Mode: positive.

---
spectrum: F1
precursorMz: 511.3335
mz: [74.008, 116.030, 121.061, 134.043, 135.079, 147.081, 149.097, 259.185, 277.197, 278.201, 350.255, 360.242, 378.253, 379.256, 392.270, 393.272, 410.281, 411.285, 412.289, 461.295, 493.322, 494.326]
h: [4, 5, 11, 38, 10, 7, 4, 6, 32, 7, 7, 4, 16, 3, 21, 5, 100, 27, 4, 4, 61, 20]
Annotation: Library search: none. Ranked ion formulas (unconfirmed): C26H47N4O4S+ (97% of fragment height). Precursor loses H2O to 493.322. Retention 266 s.

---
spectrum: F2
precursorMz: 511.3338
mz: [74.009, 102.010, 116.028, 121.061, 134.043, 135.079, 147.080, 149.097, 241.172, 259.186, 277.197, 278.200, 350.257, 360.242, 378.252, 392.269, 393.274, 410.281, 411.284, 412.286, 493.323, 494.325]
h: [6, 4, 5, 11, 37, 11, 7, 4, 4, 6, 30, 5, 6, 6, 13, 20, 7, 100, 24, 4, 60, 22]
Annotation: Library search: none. Ranked ion formulas (unconfirmed): C26H47N4O4S+ (97% of fragment height). Precursor loses H2O to 493.323. Retention 268 s.

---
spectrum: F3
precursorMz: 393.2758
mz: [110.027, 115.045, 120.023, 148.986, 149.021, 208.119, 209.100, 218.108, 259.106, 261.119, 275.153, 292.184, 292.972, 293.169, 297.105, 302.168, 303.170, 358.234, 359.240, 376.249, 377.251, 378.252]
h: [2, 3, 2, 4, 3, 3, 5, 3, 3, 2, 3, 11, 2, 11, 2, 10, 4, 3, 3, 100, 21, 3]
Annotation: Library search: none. Ranked ion formulas (unconfirmed): C20H38N2NaO4+ (46% of fragment height). If right, neutral C20H38N2O4, [M+Na]+. Precursor loses NH3 to 376.249. Retention 271 s.

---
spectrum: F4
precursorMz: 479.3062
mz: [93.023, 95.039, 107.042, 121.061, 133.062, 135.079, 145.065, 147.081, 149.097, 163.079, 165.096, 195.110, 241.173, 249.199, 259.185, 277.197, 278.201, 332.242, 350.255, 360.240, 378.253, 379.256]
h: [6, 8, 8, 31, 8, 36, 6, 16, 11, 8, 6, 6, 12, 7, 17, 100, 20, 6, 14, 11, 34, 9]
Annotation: Ion formula probably C27H43O7+. This spectrum alone may not be enough to confirm it. Much of the strong signal is not assigned to this ion. Retention 272 s.

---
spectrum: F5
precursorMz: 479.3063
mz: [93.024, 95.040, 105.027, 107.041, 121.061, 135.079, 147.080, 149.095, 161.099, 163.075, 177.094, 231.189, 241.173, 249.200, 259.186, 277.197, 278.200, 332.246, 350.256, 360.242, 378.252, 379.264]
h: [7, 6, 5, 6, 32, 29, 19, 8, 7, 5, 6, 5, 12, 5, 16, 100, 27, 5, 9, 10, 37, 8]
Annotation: Ion formula probably C27H43O7+. This spectrum alone may not be enough to confirm it. Much of the strong signal is not assigned to this ion. Retention 276 s.

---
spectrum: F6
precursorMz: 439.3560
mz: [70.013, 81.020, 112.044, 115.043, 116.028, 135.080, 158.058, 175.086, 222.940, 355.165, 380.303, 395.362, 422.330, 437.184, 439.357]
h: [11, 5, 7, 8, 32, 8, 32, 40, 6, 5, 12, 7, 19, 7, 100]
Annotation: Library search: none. No confident formula. Precursor loses NH3 to 422.330, CO2 to 395.362. Retention 319 s.

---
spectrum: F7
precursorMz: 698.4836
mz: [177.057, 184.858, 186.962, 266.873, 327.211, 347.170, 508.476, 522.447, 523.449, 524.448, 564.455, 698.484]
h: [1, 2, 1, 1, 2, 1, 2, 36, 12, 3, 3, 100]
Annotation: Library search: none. Ranked ion formulas (unconfirmed): C38H68NO10+ (85% of fragment height). Precursor loses C6H8O6 to 522.447. Retention 376 s.

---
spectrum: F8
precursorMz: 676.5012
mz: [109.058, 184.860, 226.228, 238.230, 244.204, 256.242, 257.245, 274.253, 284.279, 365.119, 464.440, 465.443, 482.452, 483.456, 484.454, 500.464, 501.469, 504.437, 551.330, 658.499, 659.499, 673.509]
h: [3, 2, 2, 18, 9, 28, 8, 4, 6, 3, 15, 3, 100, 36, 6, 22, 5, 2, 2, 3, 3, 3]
label: [null, null, null, null, null, null, null, "C19H32N+", null, null, null, null, null, null, null, "C30H62NO4+", null, null, null, null, null, null]
Annotation: Ion formula probably C36H70NO10+. Confidence 0.61. Retention 377 s.

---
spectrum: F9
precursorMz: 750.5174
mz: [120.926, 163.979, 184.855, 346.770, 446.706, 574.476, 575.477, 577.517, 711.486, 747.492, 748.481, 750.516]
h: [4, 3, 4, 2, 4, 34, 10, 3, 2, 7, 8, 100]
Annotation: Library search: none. Ranked ion formulas (unconfirmed): C42H72NO10+ (56% of fragment height). Retention 389 s.

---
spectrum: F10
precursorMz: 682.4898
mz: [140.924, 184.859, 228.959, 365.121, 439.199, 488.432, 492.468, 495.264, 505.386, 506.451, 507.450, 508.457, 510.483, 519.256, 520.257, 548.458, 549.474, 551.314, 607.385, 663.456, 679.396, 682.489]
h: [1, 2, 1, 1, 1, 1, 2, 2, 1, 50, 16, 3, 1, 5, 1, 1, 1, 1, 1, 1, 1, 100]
label: [null, null, null, null, null, null, null, null, null, "C30H61NNaO3+", null, null, null, null, null, null, null, null, null, null, null, "precursor"]
Annotation: Ion C36H69NNaO9+, likely [M+Na]+ of C36H69NO9; structure open. Class: Sphingolipids. This ion alone may not settle the call. Confidence 0.75. Retention 391 s.

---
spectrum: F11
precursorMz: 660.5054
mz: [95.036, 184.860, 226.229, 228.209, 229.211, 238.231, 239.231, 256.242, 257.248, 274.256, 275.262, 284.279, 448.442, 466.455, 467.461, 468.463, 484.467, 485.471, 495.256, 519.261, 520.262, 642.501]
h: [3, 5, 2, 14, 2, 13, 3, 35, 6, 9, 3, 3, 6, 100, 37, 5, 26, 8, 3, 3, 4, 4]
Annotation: Ion formula probably C36H70NO9+. Class: Sphingolipids. Confidence 0.80. Retention 393 s.

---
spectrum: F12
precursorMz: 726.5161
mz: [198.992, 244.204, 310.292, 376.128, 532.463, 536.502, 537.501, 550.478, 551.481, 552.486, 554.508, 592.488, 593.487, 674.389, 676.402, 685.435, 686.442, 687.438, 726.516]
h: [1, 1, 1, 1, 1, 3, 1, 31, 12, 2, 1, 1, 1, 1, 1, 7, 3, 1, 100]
label: [null, null, null, null, null, null, null, "C32H65NNaO4+", null, null, null, null, null, null, null, null, null, null, "precursor"]
Annotation: Ion C38H73NNaO10+, likely [M+Na]+ of C38H73NO10; structure open. Class: Sphingolipids. Confidence 0.81. Retention 396 s.
Structure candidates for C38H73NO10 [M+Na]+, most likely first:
  Alpha-Galactouronosylceramide II, CCCCCCCCCCCCCCCC(O)C(COC1OC(C(=O)O)C(O)C(O)C1O)NC(=O)C(O)CCCCCCCCCCCC: 0.30
  CCCCCCCCCCCCCCC(O)C(O)C(COC1OC(C(=O)O)C(O)C(O)C1O)NC(=O)CCCCCCCCCCCCC (in silico): 0.06
  other: 0.64

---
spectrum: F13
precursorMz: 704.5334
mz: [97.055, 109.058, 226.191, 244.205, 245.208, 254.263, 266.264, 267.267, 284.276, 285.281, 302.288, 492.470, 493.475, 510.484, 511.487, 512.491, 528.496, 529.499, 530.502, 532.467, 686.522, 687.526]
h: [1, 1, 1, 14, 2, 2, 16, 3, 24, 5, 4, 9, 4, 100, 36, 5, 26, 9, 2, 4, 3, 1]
label: [null, null, null, "C17H26N+", null, null, null, null, null, null, null, null, null, "C32H64NO3+", null, null, "C32H66NO4+", null, null, null, null, null]
Annotation: [M+H]+ of C38H73NO10; a weak lead is Alpha-Galactouronosylceramide II, CCCCCCCCCCCCCCCC(O)C(COC1OC(C(=O)O)C(O)C(O)C1O)NC(=O)C(O)CCCCCCCCCCCC or something close to it. Class: Sphingolipids. Confidence 0.51. Retention 396 s.
Structure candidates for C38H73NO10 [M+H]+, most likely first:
  Alpha-Galactouronosylceramide II, CCCCCCCCCCCCCCCC(O)C(COC1OC(C(=O)O)C(O)C(O)C1O)NC(=O)C(O)CCCCCCCCCCCC: 0.34
  CCCCCCCCCCCCCCC(O)C(O)C(COC1OC(C(=O)O)C(O)C(O)C1O)NC(=O)CCCCCCCCCCCCC (in silico): 0.05
  other: 0.61

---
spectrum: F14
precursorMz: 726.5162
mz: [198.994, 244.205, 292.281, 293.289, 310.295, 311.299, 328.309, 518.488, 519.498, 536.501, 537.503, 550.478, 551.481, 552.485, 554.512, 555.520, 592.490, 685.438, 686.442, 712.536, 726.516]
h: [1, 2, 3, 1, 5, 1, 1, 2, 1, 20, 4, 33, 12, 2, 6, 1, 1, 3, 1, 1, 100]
label: [null, null, null, null, null, null, null, "C32H65NNaO2+", null, null, null, "C32H65NNaO4+", null, null, "C34H68NO4+", null, null, null, null, null, "precursor"]
Annotation: Ion C38H73NNaO10+, likely [M+Na]+ of C38H73NO10; structure open. A better scan would help confirm this. Confidence 0.77. Retention 398 s.
Structure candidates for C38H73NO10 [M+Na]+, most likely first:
  Alpha-Galactouronosylceramide II, CCCCCCCCCCCCCCCC(O)C(COC1OC(C(=O)O)C(O)C(O)C1O)NC(=O)C(O)CCCCCCCCCCCC: 0.24
  CCCCCCCCCCCCCCC(O)C(O)C(COC1OC(C(=O)O)C(O)C(O)C1O)NC(=O)CCCCCCCCCCCCC (in silico): 0.05
  other: 0.71

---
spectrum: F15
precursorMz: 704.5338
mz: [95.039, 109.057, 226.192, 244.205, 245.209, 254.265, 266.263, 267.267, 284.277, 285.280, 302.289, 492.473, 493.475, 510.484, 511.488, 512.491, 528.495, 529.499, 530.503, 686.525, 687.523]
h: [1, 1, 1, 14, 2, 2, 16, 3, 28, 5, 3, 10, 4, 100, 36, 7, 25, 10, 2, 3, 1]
label: [null, null, null, "C17H26N+", null, null, null, null, null, null, null, "C32H62NO2+", null, "C32H64NO3+", null, null, "C32H66NO4+", null, null, null, null]
Annotation: [M+H]+ of C38H73NO10; a weak lead is Alpha-Galactouronosylceramide II, CCCCCCCCCCCCCCCC(O)C(COC1OC(C(=O)O)C(O)C(O)C1O)NC(=O)C(O)CCCCCCCCCCCC or something close to it. Class: Sphingolipids. Confidence 0.51. Retention 398 s.
Structure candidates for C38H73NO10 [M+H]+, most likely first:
  Alpha-Galactouronosylceramide II, CCCCCCCCCCCCCCCC(O)C(COC1OC(C(=O)O)C(O)C(O)C1O)NC(=O)C(O)CCCCCCCCCCCC: 0.34
  CCCCCCCCCCCCCCC(O)C(O)C(COC1OC(C(=O)O)C(O)C(O)C1O)NC(=O)CCCCCCCCCCCCC (in silico): 0.05
  other: 0.61

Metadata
Species: Xenorhabdus hominickii
Mass spectrometer: impact HD
Sample metadata: setting: growth temperature 30 C; extract: methanol; strain: DSM 17903; medium: DSMZ medium 1
Project: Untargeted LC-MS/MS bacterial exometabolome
Keywords: Natural products
